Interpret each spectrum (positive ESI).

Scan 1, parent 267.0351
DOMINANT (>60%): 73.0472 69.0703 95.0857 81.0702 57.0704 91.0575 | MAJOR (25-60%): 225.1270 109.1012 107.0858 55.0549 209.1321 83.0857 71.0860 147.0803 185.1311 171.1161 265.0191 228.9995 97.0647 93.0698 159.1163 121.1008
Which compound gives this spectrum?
By mass alone: 57.0704 C4H9+. Formula: undetermined. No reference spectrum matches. Elutes at 14.5 min.

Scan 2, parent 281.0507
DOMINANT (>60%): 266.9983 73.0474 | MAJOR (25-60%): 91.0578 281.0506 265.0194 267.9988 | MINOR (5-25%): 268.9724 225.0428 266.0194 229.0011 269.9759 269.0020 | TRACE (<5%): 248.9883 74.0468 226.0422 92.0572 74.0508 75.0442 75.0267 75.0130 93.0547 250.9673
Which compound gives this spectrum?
Likely siloxane background ion. Elutes at 14.5 min.

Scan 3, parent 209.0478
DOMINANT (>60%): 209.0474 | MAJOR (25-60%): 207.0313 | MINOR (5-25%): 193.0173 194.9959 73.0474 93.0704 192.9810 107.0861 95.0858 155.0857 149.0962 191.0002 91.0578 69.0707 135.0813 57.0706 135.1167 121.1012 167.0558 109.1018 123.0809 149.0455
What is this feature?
Likely siloxane background ion. A better scan would help confirm this. Elutes at 14.5 min.

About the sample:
Acquired on: Q Exactive HF
Run type: blank
Project: Tuebingen Forest Soil Meta-Metabolome
